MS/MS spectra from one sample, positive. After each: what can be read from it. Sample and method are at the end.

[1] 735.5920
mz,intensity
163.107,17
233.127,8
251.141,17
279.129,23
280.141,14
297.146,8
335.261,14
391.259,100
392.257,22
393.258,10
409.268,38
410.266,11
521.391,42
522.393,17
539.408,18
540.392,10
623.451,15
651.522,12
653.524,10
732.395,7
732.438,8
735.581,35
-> Ion formula probably C43H79N2O7+. (p = 0.59). Retention 9.8 min.

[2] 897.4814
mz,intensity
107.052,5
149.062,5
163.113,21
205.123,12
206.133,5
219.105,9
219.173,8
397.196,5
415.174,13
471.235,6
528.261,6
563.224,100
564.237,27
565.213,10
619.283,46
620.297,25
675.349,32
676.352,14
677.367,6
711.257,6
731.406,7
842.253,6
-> Assigned ions: 675.349 C40H51O9+, 563.224 C32H35O9+, 415.174 C23H27O7+, 163.113 C11H15O+. Ion formula probably C53H69O12+. (p = 0.57). Retention 9.8 min.
Possible structures for C53H68O12 [M+H]+ (probability): CC(C)(C)c1cc(CCC(=O)OCC(COC(=O)CCc2ccc(O)cc2)(COC(=O)CCc2ccc(O)cc2)COC(=O)CCc2cc(C(C)(C)C)c(O)c(C(C)(C)C)c2)ccc1O (in silico), p=0.14; something else, p=0.86

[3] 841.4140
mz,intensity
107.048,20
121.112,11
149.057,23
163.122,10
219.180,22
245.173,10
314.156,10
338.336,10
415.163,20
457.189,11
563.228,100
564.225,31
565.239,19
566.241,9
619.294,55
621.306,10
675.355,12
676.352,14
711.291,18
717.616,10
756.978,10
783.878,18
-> Tentatively CC(C)(C)c1cc(CCC(=O)OCC(COC(=O)CCc2ccc(O)cc2)(COC(=O)CCc2ccc(O)cc2)COC(=O)CCc2ccc(O)cc2)cc(C(C)(C)C)c1O (C49H60O12, [M+H]+). Likely class: Carboxylic acids and derivatives. A better scan would help confirm this. (p = 0.59). Retention 9.8 min.
Possible structures for C49H60O12 [M+H]+ (probability): CC(C)(C)c1cc(CCC(=O)OCC(COC(=O)CCc2ccc(O)cc2)(COC(=O)CCc2ccc(O)cc2)COC(=O)CCc2ccc(O)cc2)cc(C(C)(C)C)c1O, p=0.59; something else, p=0.41

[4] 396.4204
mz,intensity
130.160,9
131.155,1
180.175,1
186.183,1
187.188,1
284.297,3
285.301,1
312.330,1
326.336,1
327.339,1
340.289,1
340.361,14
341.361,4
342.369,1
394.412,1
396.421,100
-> Ion formula probably C26H54NO+. A better scan would help confirm this. Retention 9.8 min.

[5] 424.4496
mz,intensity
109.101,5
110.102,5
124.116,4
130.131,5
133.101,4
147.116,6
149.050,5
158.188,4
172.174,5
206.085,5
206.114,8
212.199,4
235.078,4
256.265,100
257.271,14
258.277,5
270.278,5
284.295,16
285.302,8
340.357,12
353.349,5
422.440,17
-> Fragment formulas: 340.357 C22H46NO+, 284.295 C18H38NO+, 256.265 C16H34NO+. Likely N-dodecylhexadecanamide, CCCCCCCCCCCCCCCC(=O)NCCCCCCCCCCCC or a close isomer (C28H57NO, [M+H]+). Likely class: Fatty Acyls. (p = 0.71). Retention 9.8 min.
Possible structures for C28H57NO [M+H]+ (probability): N-dodecylhexadecanamide, CCCCCCCCCCCCCCCC(=O)NCCCCCCCCCCCC, p=0.71; something else, p=0.29

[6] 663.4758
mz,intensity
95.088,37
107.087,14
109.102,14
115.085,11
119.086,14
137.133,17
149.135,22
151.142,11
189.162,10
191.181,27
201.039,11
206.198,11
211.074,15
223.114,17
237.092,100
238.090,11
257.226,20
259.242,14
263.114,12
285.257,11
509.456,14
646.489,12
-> Low-mass fragments fit 137.133 C10H17+, 119.086 C9H11+, 115.085 C5H11N2O+, 109.102 C8H13+. Formula: undetermined. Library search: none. Retention 9.9 min.

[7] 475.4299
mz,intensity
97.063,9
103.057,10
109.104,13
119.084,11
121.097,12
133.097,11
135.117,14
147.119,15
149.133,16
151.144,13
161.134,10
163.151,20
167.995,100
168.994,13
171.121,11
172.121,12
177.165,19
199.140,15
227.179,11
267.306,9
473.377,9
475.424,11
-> Low-mass fragments fit 149.133 C11H17+, 135.117 C10H15+. Formula: undetermined. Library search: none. Retention 9.9 min.

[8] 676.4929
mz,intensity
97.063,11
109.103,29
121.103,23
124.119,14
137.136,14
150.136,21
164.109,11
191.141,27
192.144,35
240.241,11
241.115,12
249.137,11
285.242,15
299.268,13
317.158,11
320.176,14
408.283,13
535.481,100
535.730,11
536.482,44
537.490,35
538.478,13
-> Assigned ions: 537.490 C34H65O4+, 535.481 C31H68O4P+, 285.242 C17H33O3+, 191.141 C13H19O+. C36H71NO8P+; most likely C36H70NO8P as [M+H]+. No structure assigned. (p = 0.79). Retention 9.9 min.

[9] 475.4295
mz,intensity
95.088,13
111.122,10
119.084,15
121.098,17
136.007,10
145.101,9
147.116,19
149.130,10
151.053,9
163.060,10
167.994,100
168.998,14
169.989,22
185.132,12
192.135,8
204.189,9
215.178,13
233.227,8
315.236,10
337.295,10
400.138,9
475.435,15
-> Formula: undetermined. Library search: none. Retention 9.9 min.

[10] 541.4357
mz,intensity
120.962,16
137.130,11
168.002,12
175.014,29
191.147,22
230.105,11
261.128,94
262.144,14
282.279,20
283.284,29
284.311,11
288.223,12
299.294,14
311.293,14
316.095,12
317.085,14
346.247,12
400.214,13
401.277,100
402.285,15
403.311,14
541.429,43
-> Ranked ion formulas (unconfirmed): C34H57N2O3+ 0.17. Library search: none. Retention 10.1 min.

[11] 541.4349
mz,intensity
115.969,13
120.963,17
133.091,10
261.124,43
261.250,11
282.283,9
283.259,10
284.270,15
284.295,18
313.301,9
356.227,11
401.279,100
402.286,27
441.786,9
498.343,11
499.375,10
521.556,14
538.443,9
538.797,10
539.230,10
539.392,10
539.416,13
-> Ion formula probably C30H63NaO4P+. Another ion of the same compound would help confirm this. Retention 10.1 min.

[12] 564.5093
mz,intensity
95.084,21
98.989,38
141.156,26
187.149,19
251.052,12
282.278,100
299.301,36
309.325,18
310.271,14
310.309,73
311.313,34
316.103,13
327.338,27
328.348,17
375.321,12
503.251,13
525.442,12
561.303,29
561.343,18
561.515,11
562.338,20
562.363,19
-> Ion formula probably C32H71NO4P+. A better scan would help confirm this. Retention 10.1 min.

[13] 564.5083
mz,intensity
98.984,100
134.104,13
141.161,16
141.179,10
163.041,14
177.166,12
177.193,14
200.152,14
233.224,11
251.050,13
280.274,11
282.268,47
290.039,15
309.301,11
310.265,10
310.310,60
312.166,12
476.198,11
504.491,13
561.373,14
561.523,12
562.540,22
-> Ion formula probably C32H71NO4P+. A better scan would help confirm this. Retention 10.1 min.

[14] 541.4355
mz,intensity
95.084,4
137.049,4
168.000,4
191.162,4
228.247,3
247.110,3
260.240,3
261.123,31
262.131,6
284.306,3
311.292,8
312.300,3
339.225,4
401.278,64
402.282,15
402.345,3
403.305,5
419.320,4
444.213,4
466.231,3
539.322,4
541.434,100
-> Ion formula probably C30H63NaO4P+. Another ion of the same compound would help confirm this. (p = 0.72). Retention 10.2 min.

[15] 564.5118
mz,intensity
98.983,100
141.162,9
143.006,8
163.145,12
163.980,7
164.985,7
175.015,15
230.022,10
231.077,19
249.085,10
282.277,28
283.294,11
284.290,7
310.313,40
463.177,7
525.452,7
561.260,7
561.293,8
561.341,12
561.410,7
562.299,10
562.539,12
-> Ion formula probably C32H71NO4P+. Retention 10.2 min.

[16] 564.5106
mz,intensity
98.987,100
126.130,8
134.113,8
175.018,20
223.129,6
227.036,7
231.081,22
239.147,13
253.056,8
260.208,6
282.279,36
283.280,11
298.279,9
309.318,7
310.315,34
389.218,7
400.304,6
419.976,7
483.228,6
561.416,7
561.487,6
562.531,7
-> Ion formula probably C32H71NO4P+. Retention 10.2 min.

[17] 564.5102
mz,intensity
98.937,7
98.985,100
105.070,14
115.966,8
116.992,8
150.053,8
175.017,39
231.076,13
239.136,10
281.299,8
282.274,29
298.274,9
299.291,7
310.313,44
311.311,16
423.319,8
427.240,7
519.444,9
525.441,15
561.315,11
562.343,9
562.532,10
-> Main product ions: 105.070 C8H9+, 98.985 H4O4P+. Ion formula probably C32H71NO4P+. Retention 10.2 min.

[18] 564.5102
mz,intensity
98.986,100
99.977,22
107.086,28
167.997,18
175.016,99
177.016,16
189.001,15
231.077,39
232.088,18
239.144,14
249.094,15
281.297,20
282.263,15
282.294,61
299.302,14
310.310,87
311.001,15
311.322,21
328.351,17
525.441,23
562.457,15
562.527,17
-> Ion formula probably C32H71NO4P+. A better scan would help confirm this. Retention 10.3 min.

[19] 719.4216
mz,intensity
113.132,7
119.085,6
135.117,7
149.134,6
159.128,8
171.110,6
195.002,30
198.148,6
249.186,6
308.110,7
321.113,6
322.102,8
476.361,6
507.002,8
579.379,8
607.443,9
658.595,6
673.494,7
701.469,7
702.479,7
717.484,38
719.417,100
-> Low-mass fragments fit 149.134 C11H17+, 135.117 C10H15+, 119.085 C9H11+, 113.132 C8H17+. Formula: undetermined. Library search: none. Retention 10.3 min.

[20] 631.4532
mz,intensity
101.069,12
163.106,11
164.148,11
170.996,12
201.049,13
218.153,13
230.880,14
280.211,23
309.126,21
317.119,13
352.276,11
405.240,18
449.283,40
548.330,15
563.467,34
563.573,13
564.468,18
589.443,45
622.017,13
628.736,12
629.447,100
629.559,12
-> Mass differences fit C2H2O to 589.443. Formula: undetermined. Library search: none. Retention 10.3 min.

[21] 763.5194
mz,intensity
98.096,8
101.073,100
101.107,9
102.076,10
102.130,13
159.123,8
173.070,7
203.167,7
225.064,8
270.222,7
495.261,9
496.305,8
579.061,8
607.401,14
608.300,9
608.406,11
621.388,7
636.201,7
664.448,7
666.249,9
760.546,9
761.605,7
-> Low-mass fragments fit 101.107 C5H13N2+, 98.096 C6H12N+. Formula: undetermined. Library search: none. Retention 10.3 min.

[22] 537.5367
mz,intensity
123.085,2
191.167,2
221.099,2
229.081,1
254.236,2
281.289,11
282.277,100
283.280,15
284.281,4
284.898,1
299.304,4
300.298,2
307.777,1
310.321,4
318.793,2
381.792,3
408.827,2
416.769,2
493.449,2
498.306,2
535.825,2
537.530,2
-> [M+H]+ of C34H68N2O2; a weak lead is N-[2-(hexadecanoylamino)ethyl]hexadecanamide, CCCCCCCCCCCCCCCC(=O)NCCNC(=O)CCCCCCCCCCCCCCC or something close to it. A better scan would help confirm this. (p = 0.70). Retention 10.4 min.
Possible structures for C34H68N2O2 [M+H]+ (probability): N-[2-(hexadecanoylamino)ethyl]hexadecanamide, CCCCCCCCCCCCCCCC(=O)NCCNC(=O)CCCCCCCCCCCCCCC, p=0.70; something else, p=0.30

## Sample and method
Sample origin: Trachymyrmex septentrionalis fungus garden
Acquired on: maXis
Sample metadata: method: reverse phase C18, ESI positive, maXis Q-TOF; material: fungus garden; extract: dichloromethane-methanol 2:1; latitude and longitude as deposited: 33.01 N, 81.90 W
Project: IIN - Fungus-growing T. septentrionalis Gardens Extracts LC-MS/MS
Keywords: Trachymyrmex septentrionalis, Fungus-growing ants
